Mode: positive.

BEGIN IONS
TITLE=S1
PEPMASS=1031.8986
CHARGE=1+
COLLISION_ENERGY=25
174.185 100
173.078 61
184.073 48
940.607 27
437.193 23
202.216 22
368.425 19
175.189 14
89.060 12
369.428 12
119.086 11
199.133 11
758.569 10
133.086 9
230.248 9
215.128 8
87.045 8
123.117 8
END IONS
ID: By mass alone: 89.060 C4H9O2+, 87.045 C4H7O2+.

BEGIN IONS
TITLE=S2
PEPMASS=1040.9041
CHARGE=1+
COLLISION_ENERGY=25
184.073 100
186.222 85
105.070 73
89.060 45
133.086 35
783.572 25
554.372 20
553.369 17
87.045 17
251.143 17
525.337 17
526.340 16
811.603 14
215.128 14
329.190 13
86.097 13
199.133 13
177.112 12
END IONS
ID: By mass alone: 105.070 C8H9+, 89.060 C4H9O2+, 87.045 C4H7O2+, 86.097 C5H12N+.

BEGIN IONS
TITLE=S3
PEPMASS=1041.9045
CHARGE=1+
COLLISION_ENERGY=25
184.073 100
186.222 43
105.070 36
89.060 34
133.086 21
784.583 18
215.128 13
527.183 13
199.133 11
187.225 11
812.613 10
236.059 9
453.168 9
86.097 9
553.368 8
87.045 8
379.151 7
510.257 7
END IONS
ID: By mass alone: 105.070 C8H9+, 89.060 C4H9O2+, 87.045 C4H7O2+, 86.097 C5H12N+.

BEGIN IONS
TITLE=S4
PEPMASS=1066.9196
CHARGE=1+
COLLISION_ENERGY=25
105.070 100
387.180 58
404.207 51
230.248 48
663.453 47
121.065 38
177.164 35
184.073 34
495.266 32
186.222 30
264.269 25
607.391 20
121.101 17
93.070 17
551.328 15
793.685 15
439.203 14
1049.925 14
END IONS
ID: By mass alone: 105.070 C8H9+, 93.070 C7H9+.

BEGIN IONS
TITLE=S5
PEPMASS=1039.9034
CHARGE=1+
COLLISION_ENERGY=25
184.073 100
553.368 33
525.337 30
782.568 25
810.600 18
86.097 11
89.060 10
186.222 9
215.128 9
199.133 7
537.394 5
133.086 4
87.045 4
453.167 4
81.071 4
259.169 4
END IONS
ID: By mass alone: 89.060 C4H9O2+, 86.097 C5H12N+.

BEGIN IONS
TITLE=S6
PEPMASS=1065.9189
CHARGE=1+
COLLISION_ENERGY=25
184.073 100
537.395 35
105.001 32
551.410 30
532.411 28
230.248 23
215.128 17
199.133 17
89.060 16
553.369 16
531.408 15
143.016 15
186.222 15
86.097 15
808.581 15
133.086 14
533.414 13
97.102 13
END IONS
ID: By mass alone: 97.102 C7H13+, 89.060 C4H9O2+, 86.097 C5H12N+.

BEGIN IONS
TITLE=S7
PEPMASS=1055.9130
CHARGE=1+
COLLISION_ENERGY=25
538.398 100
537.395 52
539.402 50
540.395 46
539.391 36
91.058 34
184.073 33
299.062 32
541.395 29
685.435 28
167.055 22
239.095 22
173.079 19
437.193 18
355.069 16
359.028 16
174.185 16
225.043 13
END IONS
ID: No annotation.

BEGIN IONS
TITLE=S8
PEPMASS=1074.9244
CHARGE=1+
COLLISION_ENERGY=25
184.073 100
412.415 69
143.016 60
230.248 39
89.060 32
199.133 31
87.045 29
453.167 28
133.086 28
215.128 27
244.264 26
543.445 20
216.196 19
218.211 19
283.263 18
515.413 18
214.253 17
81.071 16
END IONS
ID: By mass alone: 89.060 C4H9O2+, 87.045 C4H7O2+, 81.071 C6H9+.

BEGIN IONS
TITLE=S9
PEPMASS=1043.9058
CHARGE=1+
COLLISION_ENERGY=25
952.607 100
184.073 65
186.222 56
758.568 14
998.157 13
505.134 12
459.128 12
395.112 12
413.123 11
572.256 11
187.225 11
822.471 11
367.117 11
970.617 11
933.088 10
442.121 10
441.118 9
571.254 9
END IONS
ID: Unknown.

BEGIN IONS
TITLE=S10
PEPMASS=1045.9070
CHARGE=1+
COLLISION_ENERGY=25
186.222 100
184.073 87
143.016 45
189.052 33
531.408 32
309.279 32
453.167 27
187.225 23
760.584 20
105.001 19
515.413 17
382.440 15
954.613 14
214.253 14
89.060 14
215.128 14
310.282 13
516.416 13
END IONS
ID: By mass alone: 89.060 C4H9O2+.

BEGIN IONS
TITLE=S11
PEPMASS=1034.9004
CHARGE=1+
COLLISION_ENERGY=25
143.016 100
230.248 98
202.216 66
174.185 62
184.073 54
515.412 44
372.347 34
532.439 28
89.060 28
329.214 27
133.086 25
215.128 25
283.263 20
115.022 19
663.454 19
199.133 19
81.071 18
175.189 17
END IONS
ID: By mass alone: 89.060 C4H9O2+, 81.071 C6H9+.

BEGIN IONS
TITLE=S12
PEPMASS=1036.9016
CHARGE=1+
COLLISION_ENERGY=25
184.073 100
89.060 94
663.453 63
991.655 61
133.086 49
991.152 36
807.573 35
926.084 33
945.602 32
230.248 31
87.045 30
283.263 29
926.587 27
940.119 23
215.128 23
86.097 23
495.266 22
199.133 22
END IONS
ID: By mass alone: 89.060 C4H9O2+, 87.045 C4H7O2+, 86.097 C5H12N+.

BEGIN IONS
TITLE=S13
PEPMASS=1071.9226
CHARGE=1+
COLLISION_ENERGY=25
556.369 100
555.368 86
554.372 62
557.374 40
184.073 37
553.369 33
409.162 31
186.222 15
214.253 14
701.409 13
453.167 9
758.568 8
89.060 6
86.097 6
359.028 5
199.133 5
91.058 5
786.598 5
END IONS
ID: By mass alone: 89.060 C4H9O2+, 86.097 C5H12N+.

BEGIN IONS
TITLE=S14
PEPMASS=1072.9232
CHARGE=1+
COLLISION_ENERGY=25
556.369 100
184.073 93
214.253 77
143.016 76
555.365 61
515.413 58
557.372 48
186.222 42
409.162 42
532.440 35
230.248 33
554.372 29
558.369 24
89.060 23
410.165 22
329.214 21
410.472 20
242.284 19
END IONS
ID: By mass alone: 89.060 C4H9O2+.

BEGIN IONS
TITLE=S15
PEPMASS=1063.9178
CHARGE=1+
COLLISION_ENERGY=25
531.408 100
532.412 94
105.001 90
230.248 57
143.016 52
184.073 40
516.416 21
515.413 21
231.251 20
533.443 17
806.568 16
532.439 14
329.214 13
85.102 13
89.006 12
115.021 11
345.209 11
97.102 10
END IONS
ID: By mass alone: 97.102 C7H13+, 85.102 C6H13+.

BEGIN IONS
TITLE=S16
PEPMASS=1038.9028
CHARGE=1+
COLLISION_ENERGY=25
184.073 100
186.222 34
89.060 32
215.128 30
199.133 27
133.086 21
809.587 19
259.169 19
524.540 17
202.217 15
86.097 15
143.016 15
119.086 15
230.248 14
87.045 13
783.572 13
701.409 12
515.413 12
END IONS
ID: By mass alone: 89.060 C4H9O2+, 87.045 C4H7O2+, 86.097 C5H12N+.

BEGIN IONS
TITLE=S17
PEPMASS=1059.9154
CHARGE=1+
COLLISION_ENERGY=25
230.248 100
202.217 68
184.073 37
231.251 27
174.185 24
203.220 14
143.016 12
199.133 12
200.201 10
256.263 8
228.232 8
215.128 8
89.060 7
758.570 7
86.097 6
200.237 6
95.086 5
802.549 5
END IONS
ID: By mass alone: 95.086 C7H11+, 89.060 C4H9O2+, 86.097 C5H12N+.

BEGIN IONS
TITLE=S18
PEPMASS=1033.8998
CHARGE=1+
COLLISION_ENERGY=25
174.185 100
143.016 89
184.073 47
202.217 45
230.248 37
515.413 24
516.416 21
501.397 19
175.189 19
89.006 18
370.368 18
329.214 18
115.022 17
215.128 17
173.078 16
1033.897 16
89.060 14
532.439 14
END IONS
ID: By mass alone: 89.060 C4H9O2+.

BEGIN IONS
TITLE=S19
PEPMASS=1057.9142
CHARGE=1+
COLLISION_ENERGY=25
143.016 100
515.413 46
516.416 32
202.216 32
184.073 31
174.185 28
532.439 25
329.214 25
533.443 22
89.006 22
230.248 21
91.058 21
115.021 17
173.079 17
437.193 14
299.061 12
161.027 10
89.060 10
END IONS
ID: By mass alone: 89.060 C4H9O2+.

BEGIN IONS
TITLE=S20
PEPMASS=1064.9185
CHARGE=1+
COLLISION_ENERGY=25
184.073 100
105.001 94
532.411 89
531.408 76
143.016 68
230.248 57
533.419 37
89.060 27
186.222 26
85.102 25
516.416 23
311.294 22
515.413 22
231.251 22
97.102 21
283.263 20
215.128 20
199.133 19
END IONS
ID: By mass alone: 97.102 C7H13+, 89.060 C4H9O2+, 85.102 C6H13+.

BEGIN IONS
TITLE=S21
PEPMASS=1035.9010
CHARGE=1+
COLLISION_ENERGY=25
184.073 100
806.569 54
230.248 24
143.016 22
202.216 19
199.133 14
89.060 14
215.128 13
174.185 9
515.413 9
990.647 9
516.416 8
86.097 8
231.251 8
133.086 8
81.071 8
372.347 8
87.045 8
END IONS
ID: By mass alone: 89.060 C4H9O2+, 87.045 C4H7O2+, 86.097 C5H12N+, 81.071 C6H9+.

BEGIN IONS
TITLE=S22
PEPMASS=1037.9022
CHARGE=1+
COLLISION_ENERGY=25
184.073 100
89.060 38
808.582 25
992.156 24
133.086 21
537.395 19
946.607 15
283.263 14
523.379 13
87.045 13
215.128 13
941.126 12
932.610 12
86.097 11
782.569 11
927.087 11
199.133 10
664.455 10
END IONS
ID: By mass alone: 89.060 C4H9O2+, 87.045 C4H7O2+, 86.097 C5H12N+.

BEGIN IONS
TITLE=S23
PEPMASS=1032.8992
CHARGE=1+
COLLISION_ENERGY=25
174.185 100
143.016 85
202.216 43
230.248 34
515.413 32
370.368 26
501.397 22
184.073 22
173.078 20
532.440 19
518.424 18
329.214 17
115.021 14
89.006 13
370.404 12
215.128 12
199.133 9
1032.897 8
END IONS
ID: No annotation.

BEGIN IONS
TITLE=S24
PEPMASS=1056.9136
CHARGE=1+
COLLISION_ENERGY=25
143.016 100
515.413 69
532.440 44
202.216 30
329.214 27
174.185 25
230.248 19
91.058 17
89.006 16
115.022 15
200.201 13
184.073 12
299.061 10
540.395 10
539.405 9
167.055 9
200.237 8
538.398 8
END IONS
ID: Unknown.

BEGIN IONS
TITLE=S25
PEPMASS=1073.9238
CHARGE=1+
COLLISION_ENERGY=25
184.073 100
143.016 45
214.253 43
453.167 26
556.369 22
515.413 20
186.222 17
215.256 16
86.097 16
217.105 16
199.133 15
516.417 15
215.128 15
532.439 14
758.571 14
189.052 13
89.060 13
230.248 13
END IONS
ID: By mass alone: 89.060 C4H9O2+, 86.097 C5H12N+.

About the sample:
Species: Mus musculus
Instrument: Thermo Q Exactive Plus Orbitrap
Preparation in this study: Liver homogenized in water, extracted with CHCl3/MeOH with internal standards, phase separation with ammonium acetate; direct infusion ESI positive on Q Exactive Plus, LipidXplorer quantification.
Material: liver
Time: 12 weeks
Treatment: 500 nm polystyrene microplastic
Dose: 100 mg/kg body weight weekly
Sample metadata: condition: 500 nm
Project: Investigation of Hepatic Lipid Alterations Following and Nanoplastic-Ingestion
